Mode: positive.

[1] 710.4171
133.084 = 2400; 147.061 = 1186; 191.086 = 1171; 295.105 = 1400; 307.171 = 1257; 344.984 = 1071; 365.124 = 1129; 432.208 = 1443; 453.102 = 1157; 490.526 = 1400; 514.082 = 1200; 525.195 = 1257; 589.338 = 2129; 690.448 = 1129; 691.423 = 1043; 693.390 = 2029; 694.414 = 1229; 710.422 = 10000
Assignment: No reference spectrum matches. Formula: undetermined. Mass differences fit NH3 to 693.390. Observed at 3.1 min.

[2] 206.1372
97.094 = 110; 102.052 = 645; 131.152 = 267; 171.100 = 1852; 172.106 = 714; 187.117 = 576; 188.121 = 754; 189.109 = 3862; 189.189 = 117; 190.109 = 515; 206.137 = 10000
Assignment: Composition C9H20NO4+; not identified further. This scan alone may not settle the call. Observed at 3.1 min.

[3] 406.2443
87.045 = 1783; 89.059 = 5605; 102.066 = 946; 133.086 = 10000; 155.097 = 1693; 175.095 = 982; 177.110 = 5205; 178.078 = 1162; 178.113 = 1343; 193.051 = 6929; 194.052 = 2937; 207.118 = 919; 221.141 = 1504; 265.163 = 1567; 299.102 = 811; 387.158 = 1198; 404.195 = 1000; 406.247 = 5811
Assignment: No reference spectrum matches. Formula: undetermined. Small ions: 89.059 C4H9O2+, 87.045 C4H7O2+. Often a marker: 89.059 (polyethylene glycol unit); isomers are possible. Observed at 3.2 min.

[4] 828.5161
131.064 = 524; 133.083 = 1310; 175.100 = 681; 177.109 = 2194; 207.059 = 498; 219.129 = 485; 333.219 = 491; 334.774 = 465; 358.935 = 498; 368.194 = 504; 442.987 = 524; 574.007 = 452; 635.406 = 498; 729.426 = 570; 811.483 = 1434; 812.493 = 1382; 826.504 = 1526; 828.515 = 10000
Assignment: Ion formula probably C36H78NO19+. This scan alone may not settle the call. Observed at 3.3 min.

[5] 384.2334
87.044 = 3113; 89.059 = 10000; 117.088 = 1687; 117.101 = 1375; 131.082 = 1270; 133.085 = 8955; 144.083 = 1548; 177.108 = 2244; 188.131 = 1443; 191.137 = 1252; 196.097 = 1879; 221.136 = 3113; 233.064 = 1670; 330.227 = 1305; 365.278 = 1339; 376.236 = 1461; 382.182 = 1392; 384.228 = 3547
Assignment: Ion formula probably C18H35NNaO6+. Another ion of the same compound would help confirm this. Confidence 0.57. Observed at 3.2 min.
Assigned peaks: 221.136: C10H21O5+; 196.097: C10H14NO3+; 133.085: C6H13O3+; 89.059: C4H9O2+; 87.044: C4H7O2+

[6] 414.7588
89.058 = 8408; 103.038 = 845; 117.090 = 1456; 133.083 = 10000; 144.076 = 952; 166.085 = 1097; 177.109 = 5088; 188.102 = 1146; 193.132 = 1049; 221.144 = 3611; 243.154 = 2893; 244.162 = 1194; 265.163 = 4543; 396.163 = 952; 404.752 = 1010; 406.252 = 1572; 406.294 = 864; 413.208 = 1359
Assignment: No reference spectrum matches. Formula: undetermined. Small ions: 103.038 C4H7O3+, 89.058 C4H9O2+. Often a marker: 89.058 (polyethylene glycol unit); isomers are possible. Observed at 3.2 min.

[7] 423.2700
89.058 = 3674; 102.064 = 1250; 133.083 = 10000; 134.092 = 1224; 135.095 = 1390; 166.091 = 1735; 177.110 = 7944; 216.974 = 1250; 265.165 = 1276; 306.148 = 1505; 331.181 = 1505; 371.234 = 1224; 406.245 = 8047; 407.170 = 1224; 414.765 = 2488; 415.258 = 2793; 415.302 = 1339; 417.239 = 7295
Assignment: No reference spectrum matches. Formula: undetermined. Mass differences fit NH3 to 406.245. Small ions: 89.058 C4H9O2+. Often a marker: 89.058 (polyethylene glycol unit); isomers are possible. Observed at 3.2 min.

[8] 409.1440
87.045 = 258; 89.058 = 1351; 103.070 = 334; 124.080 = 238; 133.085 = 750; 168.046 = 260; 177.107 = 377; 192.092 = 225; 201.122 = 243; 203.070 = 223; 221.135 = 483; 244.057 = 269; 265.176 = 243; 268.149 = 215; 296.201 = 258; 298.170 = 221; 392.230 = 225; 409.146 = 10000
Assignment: Ion formula probably C18H26NaO9+. Another ion of the same compound would help confirm this. Observed at 3.2 min.

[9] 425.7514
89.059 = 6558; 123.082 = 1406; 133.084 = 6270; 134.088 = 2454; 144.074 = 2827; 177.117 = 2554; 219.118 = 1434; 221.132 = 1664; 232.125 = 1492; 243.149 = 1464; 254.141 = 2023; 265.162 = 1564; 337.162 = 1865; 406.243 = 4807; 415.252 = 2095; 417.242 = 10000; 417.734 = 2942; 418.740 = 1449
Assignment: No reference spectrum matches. Formula: undetermined. Small ions: 123.082 C8H11O+, 89.059 C4H9O2+. Often a marker: 89.059 (polyethylene glycol unit); isomers are possible. Observed at 3.2 min.

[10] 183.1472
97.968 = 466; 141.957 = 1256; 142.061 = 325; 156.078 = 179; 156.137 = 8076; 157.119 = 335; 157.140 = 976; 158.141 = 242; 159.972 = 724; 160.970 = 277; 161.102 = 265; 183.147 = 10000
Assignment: C10H19N2O+; most likely C10H18N2O as [M+H]+. No structure assigned. This scan alone may not settle the call. Confidence 0.88. Observed at 3.3 min.
Assigned peaks: 183.147: C10H19N2O+ (precursor); 156.137: C9H18NO+ (HCN lost)

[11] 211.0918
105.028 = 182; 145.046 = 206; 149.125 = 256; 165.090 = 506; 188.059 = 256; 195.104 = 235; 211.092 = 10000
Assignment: Composition C9H16NaO4+; not identified further. Another ion of the same compound would help confirm this. Observed at 3.1 min.

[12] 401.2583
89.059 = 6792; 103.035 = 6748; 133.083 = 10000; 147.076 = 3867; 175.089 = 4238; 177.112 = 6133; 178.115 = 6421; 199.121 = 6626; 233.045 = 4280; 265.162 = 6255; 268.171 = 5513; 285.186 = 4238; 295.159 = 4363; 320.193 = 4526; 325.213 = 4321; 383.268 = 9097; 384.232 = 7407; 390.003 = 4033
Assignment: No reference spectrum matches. Formula: undetermined. Mass differences fit NH3 to 384.232. Small ions: 89.059 C4H9O2+. Often a marker: 89.059 (polyethylene glycol unit); isomers are possible. Observed at 3.2 min.

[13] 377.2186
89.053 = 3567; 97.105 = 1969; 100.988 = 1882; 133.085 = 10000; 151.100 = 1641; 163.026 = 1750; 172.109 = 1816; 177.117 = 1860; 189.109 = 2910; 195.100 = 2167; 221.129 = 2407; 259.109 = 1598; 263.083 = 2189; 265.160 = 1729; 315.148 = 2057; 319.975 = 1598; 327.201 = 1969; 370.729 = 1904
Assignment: Composition C18H33O8+; not identified further. This scan alone may not settle the call. Some main peaks are unassigned, so the spectrum may be mixed. Observed at 3.1 min.

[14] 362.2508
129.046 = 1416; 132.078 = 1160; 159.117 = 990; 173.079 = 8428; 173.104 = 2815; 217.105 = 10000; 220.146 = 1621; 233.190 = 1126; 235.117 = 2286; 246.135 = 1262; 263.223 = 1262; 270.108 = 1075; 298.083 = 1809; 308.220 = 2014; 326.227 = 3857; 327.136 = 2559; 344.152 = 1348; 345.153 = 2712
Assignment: C18H36NO6+; most likely C18H35NO6 as [M+H]+. No structure assigned. Class: Carboxylic acids and derivatives. This scan alone may not settle the call. Confidence 0.88. Observed at 3.3 min.
Assigned peaks: 308.220: C18H30NO3+ (3 H2O lost); 263.223: C14H31O4+ (C4H5NO2 lost); 246.135: C11H20NO5+; 235.117: C10H19O6+; 233.190: C16H25O+; 217.105: C10H17O5+; 173.079: C8H13O4+; 159.117: C12H15+
Ranked candidates for C18H35NO6 [M+H]+: O=C(O)CNC(=O)CCCCCCCC(O)C(O)CCCCCCO (in silico), p=0.15; other, p=0.85

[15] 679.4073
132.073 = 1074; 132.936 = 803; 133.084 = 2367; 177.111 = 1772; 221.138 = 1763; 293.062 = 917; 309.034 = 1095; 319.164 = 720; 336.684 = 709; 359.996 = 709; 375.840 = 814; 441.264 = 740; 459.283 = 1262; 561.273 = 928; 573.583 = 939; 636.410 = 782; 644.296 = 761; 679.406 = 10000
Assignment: Ion formula probably C30H63O16+. This scan alone may not settle the call. Observed at 3.1 min.

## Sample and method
Organism: Homo sapiens
Instrument: maXis
Study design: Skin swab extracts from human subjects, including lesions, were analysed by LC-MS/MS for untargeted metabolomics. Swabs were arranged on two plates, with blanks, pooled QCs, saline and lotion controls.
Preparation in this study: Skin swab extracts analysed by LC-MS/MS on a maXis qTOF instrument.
Material: skin swab extract
Data set: skin swabs
Repository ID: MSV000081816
